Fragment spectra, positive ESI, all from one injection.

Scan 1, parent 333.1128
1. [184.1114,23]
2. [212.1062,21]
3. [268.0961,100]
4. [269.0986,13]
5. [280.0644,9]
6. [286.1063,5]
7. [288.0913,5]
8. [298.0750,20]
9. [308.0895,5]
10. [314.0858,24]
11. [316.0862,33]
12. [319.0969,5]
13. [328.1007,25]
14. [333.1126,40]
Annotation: Likely metal adduct ion. It comes off at 5.0 min.

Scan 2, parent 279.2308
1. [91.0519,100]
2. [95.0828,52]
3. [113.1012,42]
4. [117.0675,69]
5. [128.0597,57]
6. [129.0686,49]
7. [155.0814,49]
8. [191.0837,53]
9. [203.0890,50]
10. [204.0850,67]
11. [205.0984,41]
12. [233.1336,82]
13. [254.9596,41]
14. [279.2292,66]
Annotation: Best ion formula, uncertain: C18H31O2+. A better scan would help confirm this. Much of the strong signal is not assigned to this ion. It comes off at 4.7 min.

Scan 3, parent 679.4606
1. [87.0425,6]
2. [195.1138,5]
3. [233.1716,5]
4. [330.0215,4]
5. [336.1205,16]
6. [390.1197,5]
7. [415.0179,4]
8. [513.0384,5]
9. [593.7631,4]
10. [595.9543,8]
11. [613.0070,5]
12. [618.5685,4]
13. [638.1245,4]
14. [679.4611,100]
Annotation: Best ion formula, uncertain: C33H68NaO12+. Another ion of the same compound would help confirm this. It comes off at 5.3 min.

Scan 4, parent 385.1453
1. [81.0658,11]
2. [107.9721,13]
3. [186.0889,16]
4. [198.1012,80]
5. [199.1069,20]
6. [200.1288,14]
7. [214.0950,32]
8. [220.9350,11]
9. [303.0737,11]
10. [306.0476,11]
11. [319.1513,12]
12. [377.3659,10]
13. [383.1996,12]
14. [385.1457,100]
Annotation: Best ion formula, uncertain: C18H21N6O2S+. A better scan would help confirm this. It comes off at 4.0 min.

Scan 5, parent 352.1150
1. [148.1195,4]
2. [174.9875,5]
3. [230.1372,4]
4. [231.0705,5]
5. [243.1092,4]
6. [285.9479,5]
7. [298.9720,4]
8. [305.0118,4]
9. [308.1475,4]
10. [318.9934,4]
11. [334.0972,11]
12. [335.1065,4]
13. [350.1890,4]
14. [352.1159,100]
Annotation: Best ion formula, uncertain: C18H19NNaO5+. Another ion of the same compound would help confirm this. It comes off at 4.0 min.

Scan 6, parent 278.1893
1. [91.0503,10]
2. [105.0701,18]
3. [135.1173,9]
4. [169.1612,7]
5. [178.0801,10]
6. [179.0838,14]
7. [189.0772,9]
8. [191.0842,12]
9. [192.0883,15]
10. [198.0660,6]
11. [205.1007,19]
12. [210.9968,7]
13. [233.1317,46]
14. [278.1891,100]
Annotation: The ion is C20H24N+. It comes off at 4.7 min.

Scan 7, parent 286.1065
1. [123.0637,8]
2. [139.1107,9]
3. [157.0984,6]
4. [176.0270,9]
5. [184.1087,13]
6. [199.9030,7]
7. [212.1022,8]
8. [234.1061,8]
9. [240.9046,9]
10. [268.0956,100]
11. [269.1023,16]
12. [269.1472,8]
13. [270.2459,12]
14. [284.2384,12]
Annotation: Neutral losses: H2O to 268.0956. It comes off at 5.0 min.

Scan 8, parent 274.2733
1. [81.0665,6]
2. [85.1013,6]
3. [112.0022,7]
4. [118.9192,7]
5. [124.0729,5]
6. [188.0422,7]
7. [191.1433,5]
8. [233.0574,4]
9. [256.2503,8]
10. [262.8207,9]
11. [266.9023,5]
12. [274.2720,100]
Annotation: Best ion formula, uncertain: C16H36NO2+. It comes off at 4.9 min.

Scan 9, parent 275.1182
1. [105.0689,29] (C8H9+)
2. [117.0688,35] (C9H9+)
3. [129.0692,20] (C10H9+)
4. [155.0843,26] (C12H11+)
5. [178.0764,37] (C14H10+•)
6. [179.0837,28]
7. [190.0768,20] (C15H10+•)
8. [191.0844,100] (C15H11+)
9. [202.0766,29] (C16H10+•)
10. [203.0849,56] (C16H11+)
11. [204.0930,30] (C16H12+•)
12. [205.1008,34] (C16H13+)
13. [218.1088,39] (C17H14+•)
14. [233.1316,88]
Annotation: Best ion formula, uncertain: C18H15N2O+. It comes off at 4.3 min.

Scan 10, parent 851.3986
1. [100.9827,5]
2. [152.0676,8]
3. [176.0472,6]
4. [204.8777,5]
5. [240.0983,6]
6. [278.9987,5] (C8H7O11+)
7. [408.1057,5]
8. [415.2054,8] (C31H27O+)
9. [416.2301,7]
10. [428.8100,6]
11. [437.1919,100]
12. [438.1911,22]
13. [439.2033,10]
14. [768.9844,6]
Annotation: Best ion formula, uncertain: C48H60NaO12+. A better scan would help confirm this. It comes off at 5.2 min.

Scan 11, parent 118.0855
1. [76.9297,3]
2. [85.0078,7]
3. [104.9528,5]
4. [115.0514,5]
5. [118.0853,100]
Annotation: Best ion formula, uncertain: C5H12NO2+. A better scan would help confirm this. It comes off at 5.2 min.

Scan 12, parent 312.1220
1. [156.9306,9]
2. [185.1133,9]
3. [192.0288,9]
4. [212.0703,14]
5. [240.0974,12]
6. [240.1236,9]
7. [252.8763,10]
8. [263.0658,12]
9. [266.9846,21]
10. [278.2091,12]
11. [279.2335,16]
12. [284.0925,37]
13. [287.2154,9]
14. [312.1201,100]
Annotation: Best ion formula, uncertain: C18H18NO4+. A better scan would help confirm this. It comes off at 4.0 min.

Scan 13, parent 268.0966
1. [149.1022,3]
2. [154.0562,4]
3. [163.0009,3]
4. [168.0844,5]
5. [184.1107,50] (C13H14N+)
6. [185.1157,4]
7. [191.0161,6]
8. [196.1092,4]
9. [203.0830,4]
10. [205.1202,5]
11. [212.1061,14] (C14H14NO+)
12. [226.9381,4]
13. [243.8556,3]
14. [268.0949,100] (C16H14NO3+ (precursor))
Annotation: Best ion formula, uncertain: C16H14NO3+. It comes off at 4.6 min.
Possible structures (probability): Coumarin 343, O=C(O)c1cc2cc3c4c(c2oc1=O)CCCN4CCC3 as [M+H-H2O]+: 0.30 | Cc1cc2oc(=O)ccc2c2c(=O)c3c([nH]c12)CCC3 as [M+H]+: 0.04 | not listed: 0.66

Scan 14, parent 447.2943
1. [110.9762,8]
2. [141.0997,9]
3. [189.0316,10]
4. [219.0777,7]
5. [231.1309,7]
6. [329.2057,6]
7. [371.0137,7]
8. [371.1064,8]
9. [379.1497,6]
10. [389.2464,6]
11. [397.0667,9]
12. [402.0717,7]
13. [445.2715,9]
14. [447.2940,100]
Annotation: Best ion formula, uncertain: C21H44NaO8+. Another ion of the same compound would help confirm this. It comes off at 4.0 min.

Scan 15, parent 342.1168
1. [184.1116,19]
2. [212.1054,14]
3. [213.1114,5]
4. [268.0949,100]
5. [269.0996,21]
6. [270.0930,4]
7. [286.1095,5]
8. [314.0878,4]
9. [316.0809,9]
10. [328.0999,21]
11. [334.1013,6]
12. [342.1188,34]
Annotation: Likely metal adduct ion. It comes off at 5.0 min.

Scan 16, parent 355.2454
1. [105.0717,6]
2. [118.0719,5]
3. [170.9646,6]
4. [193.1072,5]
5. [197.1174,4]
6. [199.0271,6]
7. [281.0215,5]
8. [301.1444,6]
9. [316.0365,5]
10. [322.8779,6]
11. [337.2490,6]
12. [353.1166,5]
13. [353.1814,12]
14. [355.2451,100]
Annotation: The ion is C18H36NaO5+. Another ion of the same compound would help confirm this. It comes off at 4.7 min.

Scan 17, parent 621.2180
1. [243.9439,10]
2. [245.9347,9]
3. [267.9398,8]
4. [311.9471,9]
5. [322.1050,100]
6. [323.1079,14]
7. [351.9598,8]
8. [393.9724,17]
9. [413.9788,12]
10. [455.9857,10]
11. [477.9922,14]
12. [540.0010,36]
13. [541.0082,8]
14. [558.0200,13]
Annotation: Best ion formula, uncertain: C34H34N2NaO8+. A better scan would help confirm this. It comes off at 4.6 min.

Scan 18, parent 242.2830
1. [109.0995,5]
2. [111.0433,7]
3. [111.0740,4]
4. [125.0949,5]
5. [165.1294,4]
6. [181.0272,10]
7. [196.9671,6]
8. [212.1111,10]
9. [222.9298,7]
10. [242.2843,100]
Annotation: Best ion formula, uncertain: C16H36N+. A better scan would help confirm this. It comes off at 5.1 min.

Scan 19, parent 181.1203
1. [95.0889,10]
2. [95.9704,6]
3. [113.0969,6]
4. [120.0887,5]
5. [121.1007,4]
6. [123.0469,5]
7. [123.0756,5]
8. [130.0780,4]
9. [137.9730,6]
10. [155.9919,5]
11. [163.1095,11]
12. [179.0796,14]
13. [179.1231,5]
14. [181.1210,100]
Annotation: Best ion formula, uncertain: C9H18NaO2+. A better scan would help confirm this. It comes off at 4.2 min.

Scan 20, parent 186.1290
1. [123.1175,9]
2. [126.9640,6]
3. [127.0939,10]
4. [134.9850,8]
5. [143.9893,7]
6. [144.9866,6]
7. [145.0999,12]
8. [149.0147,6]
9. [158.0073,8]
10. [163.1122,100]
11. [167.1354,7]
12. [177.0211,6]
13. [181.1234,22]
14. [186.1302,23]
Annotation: No annotation. It comes off at 3.9 min.

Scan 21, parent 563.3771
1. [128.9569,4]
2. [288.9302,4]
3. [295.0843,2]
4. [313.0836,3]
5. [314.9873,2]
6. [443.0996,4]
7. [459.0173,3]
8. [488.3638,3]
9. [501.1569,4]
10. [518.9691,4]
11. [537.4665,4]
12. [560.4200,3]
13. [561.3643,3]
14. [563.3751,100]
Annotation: Best ion formula, uncertain: C27H56NaO10+. Another ion of the same compound would help confirm this. It comes off at 4.7 min.

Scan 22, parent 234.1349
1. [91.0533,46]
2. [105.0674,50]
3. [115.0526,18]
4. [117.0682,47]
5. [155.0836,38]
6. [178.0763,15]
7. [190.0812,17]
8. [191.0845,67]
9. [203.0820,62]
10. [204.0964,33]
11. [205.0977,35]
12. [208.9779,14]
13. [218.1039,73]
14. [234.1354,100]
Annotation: Best ion formula, uncertain: C18H17+. The selected precursor is its M+1 isotope peak. It comes off at 4.3 min.

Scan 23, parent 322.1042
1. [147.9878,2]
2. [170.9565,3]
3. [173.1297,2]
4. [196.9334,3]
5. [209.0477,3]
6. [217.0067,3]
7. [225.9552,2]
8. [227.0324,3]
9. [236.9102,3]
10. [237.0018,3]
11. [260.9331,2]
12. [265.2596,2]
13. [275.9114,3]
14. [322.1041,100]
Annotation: The ion is C17H17NNaO4+. Another ion of the same compound would help confirm this. It comes off at 4.6 min.

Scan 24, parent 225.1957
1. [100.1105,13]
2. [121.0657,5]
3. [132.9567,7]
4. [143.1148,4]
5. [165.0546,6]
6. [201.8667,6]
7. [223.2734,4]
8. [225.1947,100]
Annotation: The ion is C13H25N2O+. A better scan would help confirm this. It comes off at 4.5 min.

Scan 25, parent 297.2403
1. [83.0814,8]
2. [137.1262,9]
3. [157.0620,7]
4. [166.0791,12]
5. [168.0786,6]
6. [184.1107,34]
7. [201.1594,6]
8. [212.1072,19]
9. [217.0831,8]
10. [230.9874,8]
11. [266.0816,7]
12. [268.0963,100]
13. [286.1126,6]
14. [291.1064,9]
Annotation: Best ion formula, uncertain: C18H33O3+. A better scan would help confirm this. Much of the strong signal is not assigned to this ion. It comes off at 4.6 min.

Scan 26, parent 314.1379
1. [184.1113,13] (C13H14N+)
2. [212.1062,10] (C14H14NO+)
3. [268.0959,100] (C16H14NO3+)
4. [269.0992,17]
5. [286.1067,7] (C16H16NO4+)
6. [314.1377,6] (C18H20NO4+ (precursor))
Annotation: Likely Coumarin 314, CCOC(=O)c1cc2cc3c4c(c2oc1=O)CCCN4CCC3 (C18H19NO4, [M+H]+). Class: Coumarins and derivatives. It comes off at 5.0 min.
Possible structures for C18H19NO4 [M+H]+ (probability): Coumarin 314, CCOC(=O)c1cc2cc3c4c(c2oc1=O)CCCN4CCC3: 0.89 | not listed: 0.11

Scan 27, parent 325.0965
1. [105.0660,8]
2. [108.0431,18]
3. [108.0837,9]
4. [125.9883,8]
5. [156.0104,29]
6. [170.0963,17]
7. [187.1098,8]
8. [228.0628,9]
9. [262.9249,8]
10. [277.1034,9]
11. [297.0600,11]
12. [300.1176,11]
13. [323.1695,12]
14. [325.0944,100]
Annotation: Best ion formula, uncertain: C13H17N4O4S+. A better scan would help confirm this. It comes off at 3.9 min.

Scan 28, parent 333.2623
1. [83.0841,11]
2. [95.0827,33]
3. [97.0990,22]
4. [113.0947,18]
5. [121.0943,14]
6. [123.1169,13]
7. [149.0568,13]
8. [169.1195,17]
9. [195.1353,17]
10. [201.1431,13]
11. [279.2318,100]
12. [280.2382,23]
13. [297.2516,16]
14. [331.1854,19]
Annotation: Best ion formula, uncertain: C18H37O5+. A better scan would help confirm this. Much of the strong signal is not assigned to this ion. It comes off at 4.7 min.

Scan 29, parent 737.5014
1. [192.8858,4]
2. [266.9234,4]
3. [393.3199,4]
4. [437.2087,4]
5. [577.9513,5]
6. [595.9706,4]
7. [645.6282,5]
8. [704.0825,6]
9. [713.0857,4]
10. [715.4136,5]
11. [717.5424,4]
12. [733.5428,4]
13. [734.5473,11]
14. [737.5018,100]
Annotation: Best ion formula, uncertain: C36H74NaO13+. Another ion of the same compound would help confirm this. It comes off at 5.5 min.

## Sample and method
Organism listed for the study: Homo sapiens
Instrument: maXis
Study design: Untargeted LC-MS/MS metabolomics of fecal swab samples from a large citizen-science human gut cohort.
Project: AmericanGut3K dataset
